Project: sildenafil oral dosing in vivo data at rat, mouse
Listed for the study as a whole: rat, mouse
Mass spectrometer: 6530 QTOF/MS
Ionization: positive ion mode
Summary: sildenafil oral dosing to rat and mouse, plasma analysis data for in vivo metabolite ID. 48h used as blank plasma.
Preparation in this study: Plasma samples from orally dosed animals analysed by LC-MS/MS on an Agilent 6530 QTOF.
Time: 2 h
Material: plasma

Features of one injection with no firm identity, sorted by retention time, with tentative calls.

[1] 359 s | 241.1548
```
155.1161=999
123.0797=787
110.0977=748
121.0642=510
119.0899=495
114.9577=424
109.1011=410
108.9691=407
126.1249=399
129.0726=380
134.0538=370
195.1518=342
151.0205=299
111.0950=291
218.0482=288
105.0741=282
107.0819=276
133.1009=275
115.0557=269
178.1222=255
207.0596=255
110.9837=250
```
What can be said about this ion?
Best ion formula, uncertain: C12H21N2O3+. This scan alone may not settle the call. Much of the strong signal is not assigned to this ion.

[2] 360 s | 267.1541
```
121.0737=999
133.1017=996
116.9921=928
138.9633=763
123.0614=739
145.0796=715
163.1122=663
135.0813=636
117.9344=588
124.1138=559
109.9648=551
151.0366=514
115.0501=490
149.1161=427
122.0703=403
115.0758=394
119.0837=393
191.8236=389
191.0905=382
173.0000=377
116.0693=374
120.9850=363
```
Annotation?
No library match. No confident formula. Small ions: 163.1122 C11H15O+, 135.0813 C9H11O+, 133.1017 C10H13+, 115.0758 C6H11O2+.

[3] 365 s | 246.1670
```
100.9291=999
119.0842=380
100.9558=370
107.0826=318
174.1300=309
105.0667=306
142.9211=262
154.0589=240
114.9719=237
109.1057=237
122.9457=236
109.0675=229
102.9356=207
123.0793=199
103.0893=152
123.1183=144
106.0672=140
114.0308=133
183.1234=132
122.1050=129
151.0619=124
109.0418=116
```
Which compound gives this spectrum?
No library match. No confident formula.

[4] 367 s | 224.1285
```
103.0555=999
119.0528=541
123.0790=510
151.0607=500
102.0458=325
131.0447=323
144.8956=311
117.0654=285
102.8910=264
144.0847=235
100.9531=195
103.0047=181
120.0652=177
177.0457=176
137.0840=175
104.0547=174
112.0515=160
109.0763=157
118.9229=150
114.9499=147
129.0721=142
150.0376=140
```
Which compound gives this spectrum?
Best ion formula, uncertain: C12H18NO3+. Much of the strong signal is not assigned to this ion.

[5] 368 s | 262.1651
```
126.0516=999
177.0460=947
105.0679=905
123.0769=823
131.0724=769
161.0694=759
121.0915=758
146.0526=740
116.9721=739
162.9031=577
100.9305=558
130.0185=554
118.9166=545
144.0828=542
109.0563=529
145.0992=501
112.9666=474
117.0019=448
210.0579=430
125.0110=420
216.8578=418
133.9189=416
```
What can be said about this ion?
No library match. No confident formula.

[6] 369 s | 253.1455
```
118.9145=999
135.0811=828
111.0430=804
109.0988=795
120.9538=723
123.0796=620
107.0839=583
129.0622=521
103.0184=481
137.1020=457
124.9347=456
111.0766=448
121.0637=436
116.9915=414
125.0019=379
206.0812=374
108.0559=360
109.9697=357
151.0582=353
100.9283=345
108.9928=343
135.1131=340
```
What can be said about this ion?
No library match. No confident formula. Small ions: 135.0811 C9H11O+.

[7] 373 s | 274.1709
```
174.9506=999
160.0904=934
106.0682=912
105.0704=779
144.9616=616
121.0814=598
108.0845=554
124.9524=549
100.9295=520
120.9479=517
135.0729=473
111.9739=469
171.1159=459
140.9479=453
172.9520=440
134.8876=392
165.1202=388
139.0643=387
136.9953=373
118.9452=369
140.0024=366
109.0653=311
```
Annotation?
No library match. No confident formula.

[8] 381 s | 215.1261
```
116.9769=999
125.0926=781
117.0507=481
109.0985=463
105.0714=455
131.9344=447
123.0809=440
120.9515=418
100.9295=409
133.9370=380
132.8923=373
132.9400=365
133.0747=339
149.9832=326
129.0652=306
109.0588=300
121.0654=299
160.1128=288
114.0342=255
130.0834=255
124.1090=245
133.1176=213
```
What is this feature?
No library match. No confident formula.

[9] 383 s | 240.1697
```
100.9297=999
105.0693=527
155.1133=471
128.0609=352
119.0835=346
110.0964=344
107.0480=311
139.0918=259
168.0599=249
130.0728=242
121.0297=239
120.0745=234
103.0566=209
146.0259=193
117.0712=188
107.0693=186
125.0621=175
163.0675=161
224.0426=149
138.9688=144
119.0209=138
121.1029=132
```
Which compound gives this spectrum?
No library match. No confident formula. Small ions: 110.0964 C7H12N+, 105.0693 C8H9+.

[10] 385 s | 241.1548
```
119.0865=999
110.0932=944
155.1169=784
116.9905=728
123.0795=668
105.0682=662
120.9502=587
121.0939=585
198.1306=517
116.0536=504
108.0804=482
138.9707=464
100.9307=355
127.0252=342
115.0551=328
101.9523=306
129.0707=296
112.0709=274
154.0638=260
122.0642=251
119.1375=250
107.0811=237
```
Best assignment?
Best ion formula, uncertain: C12H21N2O3+. This scan alone may not settle the call. Much of the strong signal is not assigned to this ion.

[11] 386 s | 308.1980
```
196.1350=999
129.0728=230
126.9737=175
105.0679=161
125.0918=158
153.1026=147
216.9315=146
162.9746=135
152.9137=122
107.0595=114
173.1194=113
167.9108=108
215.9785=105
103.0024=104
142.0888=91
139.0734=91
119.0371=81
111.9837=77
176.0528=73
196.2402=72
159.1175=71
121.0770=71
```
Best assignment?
Best ion formula, uncertain: C16H26N3O3+.

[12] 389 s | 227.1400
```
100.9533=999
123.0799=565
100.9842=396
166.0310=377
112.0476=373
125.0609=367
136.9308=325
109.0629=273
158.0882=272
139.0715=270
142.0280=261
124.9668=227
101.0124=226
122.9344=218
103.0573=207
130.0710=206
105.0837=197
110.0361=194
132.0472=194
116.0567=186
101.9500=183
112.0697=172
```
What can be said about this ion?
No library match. No confident formula.

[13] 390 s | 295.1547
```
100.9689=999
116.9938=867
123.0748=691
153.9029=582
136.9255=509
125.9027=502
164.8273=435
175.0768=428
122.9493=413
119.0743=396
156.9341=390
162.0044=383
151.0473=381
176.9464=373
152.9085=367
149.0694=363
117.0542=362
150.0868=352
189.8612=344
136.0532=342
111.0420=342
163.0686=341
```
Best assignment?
Best ion formula, uncertain: C16H23O5+. Much of the strong signal is not assigned to this ion.

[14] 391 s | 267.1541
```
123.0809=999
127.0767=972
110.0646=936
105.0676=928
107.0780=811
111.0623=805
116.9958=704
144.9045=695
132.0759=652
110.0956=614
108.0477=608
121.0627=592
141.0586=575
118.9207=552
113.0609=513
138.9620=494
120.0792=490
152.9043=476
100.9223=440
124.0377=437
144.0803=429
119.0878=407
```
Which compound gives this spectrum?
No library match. No confident formula.

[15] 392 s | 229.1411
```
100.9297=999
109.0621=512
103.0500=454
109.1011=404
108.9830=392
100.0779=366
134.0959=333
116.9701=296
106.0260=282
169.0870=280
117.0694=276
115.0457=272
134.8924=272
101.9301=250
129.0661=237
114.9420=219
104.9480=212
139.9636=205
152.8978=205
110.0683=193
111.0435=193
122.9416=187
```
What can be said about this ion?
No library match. No confident formula. Small ions: 134.0959 C9H12N+.

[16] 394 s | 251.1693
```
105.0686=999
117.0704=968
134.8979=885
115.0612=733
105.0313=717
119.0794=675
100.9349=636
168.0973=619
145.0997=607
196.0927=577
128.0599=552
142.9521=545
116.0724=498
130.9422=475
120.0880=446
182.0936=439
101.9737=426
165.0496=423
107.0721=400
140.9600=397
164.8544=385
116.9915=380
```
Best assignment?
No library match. No confident formula.

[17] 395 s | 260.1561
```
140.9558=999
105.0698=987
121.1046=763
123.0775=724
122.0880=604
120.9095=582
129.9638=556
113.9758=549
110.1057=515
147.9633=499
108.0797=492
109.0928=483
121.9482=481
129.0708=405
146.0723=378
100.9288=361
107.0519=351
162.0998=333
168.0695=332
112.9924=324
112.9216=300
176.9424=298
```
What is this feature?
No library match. No confident formula.

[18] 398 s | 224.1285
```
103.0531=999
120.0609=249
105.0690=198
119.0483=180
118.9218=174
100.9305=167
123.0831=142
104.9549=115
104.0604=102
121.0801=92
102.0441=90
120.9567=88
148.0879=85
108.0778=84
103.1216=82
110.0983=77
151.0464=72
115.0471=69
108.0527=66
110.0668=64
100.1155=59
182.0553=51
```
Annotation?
Best ion formula, uncertain: C12H18NO3+.

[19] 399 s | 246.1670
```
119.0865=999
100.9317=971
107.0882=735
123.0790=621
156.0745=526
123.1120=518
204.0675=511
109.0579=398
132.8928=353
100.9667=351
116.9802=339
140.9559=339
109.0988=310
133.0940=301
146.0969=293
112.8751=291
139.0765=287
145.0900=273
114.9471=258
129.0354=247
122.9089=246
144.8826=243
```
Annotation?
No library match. No confident formula.

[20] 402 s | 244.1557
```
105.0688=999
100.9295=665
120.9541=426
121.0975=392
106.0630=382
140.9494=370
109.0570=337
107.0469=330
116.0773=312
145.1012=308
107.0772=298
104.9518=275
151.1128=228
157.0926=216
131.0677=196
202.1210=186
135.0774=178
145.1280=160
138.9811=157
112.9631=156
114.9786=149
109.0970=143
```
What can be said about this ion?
Best ion formula, uncertain: C12H22NO4+. Much of the strong signal is not assigned to this ion.

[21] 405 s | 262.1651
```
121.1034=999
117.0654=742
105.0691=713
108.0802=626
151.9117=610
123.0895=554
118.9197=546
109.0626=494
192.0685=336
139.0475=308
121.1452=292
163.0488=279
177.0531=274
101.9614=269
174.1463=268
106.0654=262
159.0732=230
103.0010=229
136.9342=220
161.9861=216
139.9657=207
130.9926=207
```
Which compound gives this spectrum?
Best ion formula, uncertain: C12H24NO5+. Much of the strong signal is not assigned to this ion.

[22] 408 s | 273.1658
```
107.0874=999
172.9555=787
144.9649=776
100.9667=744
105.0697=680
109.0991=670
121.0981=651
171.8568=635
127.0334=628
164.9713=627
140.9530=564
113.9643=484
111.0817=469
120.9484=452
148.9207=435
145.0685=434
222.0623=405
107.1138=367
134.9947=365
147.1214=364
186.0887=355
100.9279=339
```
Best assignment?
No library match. No confident formula. Small ions: 105.0697 C8H9+.
